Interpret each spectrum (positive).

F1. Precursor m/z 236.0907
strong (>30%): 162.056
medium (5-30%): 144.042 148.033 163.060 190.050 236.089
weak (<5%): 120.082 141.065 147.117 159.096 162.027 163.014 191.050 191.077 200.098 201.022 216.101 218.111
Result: Ion C12H14NO4+, likely [M+H]+ of C12H13NO4; structure open. A better scan would help confirm this. (p = 0.90). It comes off at 2.9 min.
Peak assignments: m/z 236.089 C12H14NO4+ (precursor); m/z 190.050 C10H8NO3+; m/z 162.056 C9H8NO2+

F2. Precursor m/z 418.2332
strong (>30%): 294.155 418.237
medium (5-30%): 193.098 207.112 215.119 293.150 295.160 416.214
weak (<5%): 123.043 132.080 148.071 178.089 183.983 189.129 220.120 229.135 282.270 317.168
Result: Tentative composition C23H28N7O+. A better scan would help confirm this. It comes off at 3.0 min.

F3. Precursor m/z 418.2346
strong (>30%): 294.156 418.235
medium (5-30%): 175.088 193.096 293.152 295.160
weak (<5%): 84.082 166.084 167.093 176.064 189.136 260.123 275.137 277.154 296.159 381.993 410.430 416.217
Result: Ion C23H28N7O+, likely [M+H]+ of C23H27N7O; structure open. A better scan would help confirm this. (p = 0.70). It comes off at 3.0 min.
Peak assignments: m/z 418.235 C23H28N7O+ (precursor); m/z 293.152 C16H17N6+; m/z 175.088 C10H11N2O+; m/z 167.093 C7H11N4O+
Structure candidates for C23H27N7O [M+H]+, most likely first: O=C1NCC2(CCCC2)n2c1cc1cnc(Nc3ccc(N4CCCCC4)cn3)nc12 (13%); [C-]#[N+]c1c(C2CCNCC2)cc(Nc2cc(C)[nH]n2)nc1NCCOc1ccccc1 (5%); other (82%)

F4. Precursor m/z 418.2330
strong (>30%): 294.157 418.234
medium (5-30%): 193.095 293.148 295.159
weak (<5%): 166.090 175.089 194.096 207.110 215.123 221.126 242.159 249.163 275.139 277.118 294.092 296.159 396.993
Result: Ion C23H28N7O+, likely [M+H]+ of C23H27N7O; structure open. A better scan would help confirm this. (p = 0.70). It comes off at 3.0 min.
Peak assignments: m/z 418.234 C23H28N7O+ (precursor); m/z 277.118 C15H13N6+
Structure candidates for C23H27N7O [M+H]+, most likely first: O=C1NCC2(CCCC2)n2c1cc1cnc(Nc3ccc(N4CCCCC4)cn3)nc12 (13%); [C-]#[N+]c1c(C2CCNCC2)cc(Nc2cc(C)[nH]n2)nc1NCCOc1ccccc1 (5%); other (82%)

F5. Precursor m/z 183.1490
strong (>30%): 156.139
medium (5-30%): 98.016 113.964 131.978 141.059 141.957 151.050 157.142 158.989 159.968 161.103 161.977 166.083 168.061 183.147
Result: Ion C10H19N2O+, likely [M+H]+ of C10H18N2O; structure open. A better scan would help confirm this. (p = 0.75). It comes off at 3.1 min.
Peak assignments: m/z 156.139 C9H18NO+

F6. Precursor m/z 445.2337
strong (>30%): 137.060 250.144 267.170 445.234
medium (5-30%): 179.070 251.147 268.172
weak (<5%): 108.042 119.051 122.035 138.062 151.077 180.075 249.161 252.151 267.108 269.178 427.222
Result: Tentatively JBIR-94, COc1cc(CCC(=O)NCCCCNC(=O)CCc2ccc(O)c(OC)c2)ccc1O (C24H32N2O6, [M+H]+). (p = 0.67). It comes off at 3.1 min.
Peak assignments: m/z 445.234 C24H33N2O6+ (precursor); m/z 267.170 C14H23N2O3+; m/z 250.144 C14H20NO3+; m/z 179.070 C10H11O3+; m/z 137.060 C8H9O2+
Structure candidates for C24H32N2O6 [M+H]+, most likely first: JBIR-94, COc1cc(CCC(=O)NCCCCNC(=O)CCc2ccc(O)c(OC)c2)ccc1O (67%); other (33%)

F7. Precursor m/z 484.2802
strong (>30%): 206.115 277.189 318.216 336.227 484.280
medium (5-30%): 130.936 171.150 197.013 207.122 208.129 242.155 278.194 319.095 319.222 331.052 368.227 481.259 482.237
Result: Tentative composition C27H38N3O5+. (p = 0.58). It comes off at 3.1 min.
Peak assignments: m/z 484.280 C27H38N3O5+ (precursor); m/z 336.227 C18H30N3O3+; m/z 318.216 C18H28N3O2+; m/z 242.155 C16H20NO+; m/z 208.129 C7H18N3O4+; m/z 207.122 C9H19O5+; m/z 171.150 C9H19N2O+
Structure candidates for C27H37N3O5 [M+H]+, most likely first: CC(=O)NCCCCN(CCCNC(=O)CCc1ccc(O)cc1)C(=O)CCc1ccc(O)cc1 (31%); other (69%)

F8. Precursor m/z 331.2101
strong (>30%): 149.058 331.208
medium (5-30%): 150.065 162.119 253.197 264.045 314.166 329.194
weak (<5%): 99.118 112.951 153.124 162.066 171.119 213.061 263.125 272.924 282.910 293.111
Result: Small ions: 99.118 C7H15+. Formula: undetermined. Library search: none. It comes off at 3.2 min.

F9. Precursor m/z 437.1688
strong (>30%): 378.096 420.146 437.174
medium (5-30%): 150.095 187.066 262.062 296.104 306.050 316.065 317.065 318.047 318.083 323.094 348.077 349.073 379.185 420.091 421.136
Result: Tentative composition C24H25N2O6+. A better scan would help confirm this. (p = 0.74). It comes off at 3.2 min.
Peak assignments: m/z 437.174 C24H25N2O6+ (precursor); m/z 420.146 C24H22NO6+; m/z 378.096 C21H16NO6+; m/z 349.073 C20H13O6+

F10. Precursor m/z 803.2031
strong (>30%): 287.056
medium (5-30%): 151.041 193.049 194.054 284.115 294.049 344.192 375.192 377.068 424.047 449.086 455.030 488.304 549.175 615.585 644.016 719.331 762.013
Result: Tentative composition C37H39O20+. (p = 0.67). It comes off at 3.3 min.
Peak assignments: m/z 549.175 C30H29O10+; m/z 455.030 C14H15O17+; m/z 449.086 C24H17O9+; m/z 377.068 C21H13O7+; m/z 287.056 C15H11O6+; m/z 193.049 C10H9O4+

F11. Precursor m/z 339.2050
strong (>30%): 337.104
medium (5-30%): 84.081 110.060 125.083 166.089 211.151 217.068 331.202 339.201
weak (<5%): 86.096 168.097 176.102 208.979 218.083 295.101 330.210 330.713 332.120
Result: Tentative composition C21H27N2O2+. A better scan would help confirm this. Much of the strong signal is not assigned to this ion. It comes off at 3.3 min.

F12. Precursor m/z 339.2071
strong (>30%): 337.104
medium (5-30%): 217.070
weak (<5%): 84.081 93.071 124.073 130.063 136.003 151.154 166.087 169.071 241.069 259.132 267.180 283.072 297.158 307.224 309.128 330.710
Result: Tentative composition C21H27N2O2+. A better scan would help confirm this. Much of the strong signal is not assigned to this ion. It comes off at 3.3 min.

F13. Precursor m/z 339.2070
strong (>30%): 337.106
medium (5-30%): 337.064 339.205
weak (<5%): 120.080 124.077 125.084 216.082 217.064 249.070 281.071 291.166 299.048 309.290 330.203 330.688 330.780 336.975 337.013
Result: Tentative composition C21H27N2O2+. A better scan would help confirm this. Much of the strong signal is not assigned to this ion. It comes off at 3.3 min.

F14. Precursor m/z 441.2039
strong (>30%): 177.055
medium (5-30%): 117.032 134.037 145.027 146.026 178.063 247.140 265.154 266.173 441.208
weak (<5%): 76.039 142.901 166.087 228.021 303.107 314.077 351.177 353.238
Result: [M+H]+ of C24H28N2O6; probably Diferuloyl putrescine, COc1cc(C=CC(=O)NCCCCNC(=O)C=Cc2ccc(O)c(OC)c2)ccc1O or a near isomer. Likely class: Cinnamic acids and derivatives. (p = 0.75). It comes off at 3.5 min.
Peak assignments: m/z 265.154 C14H21N2O3+; m/z 177.055 C10H9O3+; m/z 166.087 C9H12NO2+; m/z 117.032 C8H5O+
Structure candidates for C24H28N2O6 [M+H]+, most likely first: Diferuloyl putrescine, COc1cc(C=CC(=O)NCCCCNC(=O)C=Cc2ccc(O)c(OC)c2)ccc1O (43%); COc1ccc(C=CC(=O)NCCCCNC(=O)C=Cc2ccc(OC)c(O)c2)cc1O (9%); COc1cc(C=CC(=O)N(CCCCN)C(=O)C=Cc2ccc(O)c(OC)c2)ccc1O (4%); other (44%)

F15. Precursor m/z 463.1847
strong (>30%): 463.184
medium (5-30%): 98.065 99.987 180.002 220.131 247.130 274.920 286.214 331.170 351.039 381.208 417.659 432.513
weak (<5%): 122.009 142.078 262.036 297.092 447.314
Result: Tentatively Diferuloyl putrescine, COc1cc(C=CC(=O)NCCCCNC(=O)C=Cc2ccc(O)c(OC)c2)ccc1O (C24H28N2O6, [M+Na]+). A better scan would help confirm this. (p = 0.66). It comes off at 3.5 min.
Peak assignments: m/z 463.184 C24H28N2NaO6+ (precursor); m/z 297.092 C21H13O2+; m/z 262.036 C12H8NO6+; m/z 220.131 C11H19NNaO2+; m/z 122.009 C2H4NO5+
Structure candidates for C24H28N2O6 [M+Na]+, most likely first: Diferuloyl putrescine, COc1cc(C=CC(=O)NCCCCNC(=O)C=Cc2ccc(O)c(OC)c2)ccc1O (66%); COc1ccc(C=CC(=O)NCCCCNC(=O)C=Cc2ccc(OC)c(O)c2)cc1O (6%); other (28%)

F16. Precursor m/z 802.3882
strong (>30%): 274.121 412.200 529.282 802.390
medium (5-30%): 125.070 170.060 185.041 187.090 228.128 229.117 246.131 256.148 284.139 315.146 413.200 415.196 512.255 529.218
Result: Ion C40H52N9O9+, likely [M+H]+ of C40H51N9O9; structure open. A better scan would help confirm this. (p = 0.83). It comes off at 3.5 min.
Peak assignments: m/z 802.390 C40H52N9O9+ (precursor); m/z 246.131 C7H16N7O3+; m/z 170.060 C11H8NO+
Structure candidates for C40H51N9O9 [M+H]+, most likely first: CC(C)C(NC(=O)C(CCC(N)=O)NC(=O)C(Cc1c[nH]c2ccccc12)NC(=O)C1CCCN1C(=O)C(Cc1c[nH]c2ccccc12)NC(=O)C(N)CO)C(=O)O (in silico) (14%); other (86%)

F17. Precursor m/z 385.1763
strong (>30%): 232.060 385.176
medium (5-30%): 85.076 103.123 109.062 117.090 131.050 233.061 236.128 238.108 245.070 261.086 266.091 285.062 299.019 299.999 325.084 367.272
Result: Tentative composition C21H25N2O5+. It comes off at 3.5 min.

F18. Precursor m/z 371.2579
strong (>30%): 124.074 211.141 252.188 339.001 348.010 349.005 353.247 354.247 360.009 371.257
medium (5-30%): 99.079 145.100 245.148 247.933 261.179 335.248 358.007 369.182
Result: Tentative composition C24H35O3+. Much of the strong signal is not assigned to this ion. It comes off at 3.6 min.

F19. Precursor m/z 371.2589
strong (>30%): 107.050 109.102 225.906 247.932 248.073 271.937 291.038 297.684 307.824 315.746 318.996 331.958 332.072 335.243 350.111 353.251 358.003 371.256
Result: Tentative composition C24H35O3+. Much of the strong signal is not assigned to this ion. It comes off at 3.6 min.

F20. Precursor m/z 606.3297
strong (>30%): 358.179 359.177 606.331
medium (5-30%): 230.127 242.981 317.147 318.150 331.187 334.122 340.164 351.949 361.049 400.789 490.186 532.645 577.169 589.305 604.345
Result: Mass differences fit NH3 to 589.305. Formula: undetermined. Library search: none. It comes off at 3.7 min.

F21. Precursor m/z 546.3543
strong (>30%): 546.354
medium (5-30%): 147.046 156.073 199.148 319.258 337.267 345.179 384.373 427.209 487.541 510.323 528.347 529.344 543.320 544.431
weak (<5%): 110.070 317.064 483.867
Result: Ion formula C30H48N3O6+; adduct and structure open. A better scan would help confirm this. It comes off at 3.7 min.

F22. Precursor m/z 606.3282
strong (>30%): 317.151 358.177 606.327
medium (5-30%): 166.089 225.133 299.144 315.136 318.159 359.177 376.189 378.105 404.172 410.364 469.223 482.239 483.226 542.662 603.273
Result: Tentative composition C33H44N5O6+. Another ion of the same compound would help confirm this. (p = 0.86). It comes off at 3.7 min.
Peak assignments: m/z 606.327 C33H44N5O6+ (precursor); m/z 482.239 C25H32N5O5+; m/z 404.172 C22H22N5O3+; m/z 359.177 C23H23N2O2+; m/z 358.177 C19H24N3O4+; m/z 318.159 C20H20N3O+; m/z 299.144 C22H19O+; m/z 225.133 C9H21O6+

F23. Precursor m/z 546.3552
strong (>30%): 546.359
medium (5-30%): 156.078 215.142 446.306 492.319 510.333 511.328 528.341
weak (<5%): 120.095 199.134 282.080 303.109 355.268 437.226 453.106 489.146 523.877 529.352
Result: Tentative composition C30H48N3O6+. (p = 0.61). It comes off at 3.7 min.
Peak assignments: m/z 546.359 C30H48N3O6+ (precursor); m/z 528.341 C30H46N3O5+; m/z 510.333 C30H44N3O4+; m/z 199.134 C11H19O3+

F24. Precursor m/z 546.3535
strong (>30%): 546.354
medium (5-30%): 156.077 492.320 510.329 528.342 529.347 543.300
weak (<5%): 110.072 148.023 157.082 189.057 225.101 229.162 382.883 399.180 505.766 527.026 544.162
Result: Tentative composition C30H48N3O6+. It comes off at 3.8 min.

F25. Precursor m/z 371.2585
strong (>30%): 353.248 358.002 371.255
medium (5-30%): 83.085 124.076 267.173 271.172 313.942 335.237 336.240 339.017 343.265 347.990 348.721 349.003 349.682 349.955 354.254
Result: Mass differences fit H2O to 353.248, CO to 343.265, 2 H2O to 335.237. Small ions: 83.085 C6H11+. Formula: undetermined. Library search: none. It comes off at 3.8 min.

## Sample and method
Sample origin: Homo sapiens
Mass spectrometer: impact
Study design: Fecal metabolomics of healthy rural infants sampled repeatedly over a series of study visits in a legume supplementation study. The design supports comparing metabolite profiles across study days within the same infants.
Sample metadata: time: day 18; clinical group: healthy; extract: ethanol-water (9:1); material: feces; method: C18 reverse phase, ESI positive, Maxis Impact HD
Study: Malawi Legume Study
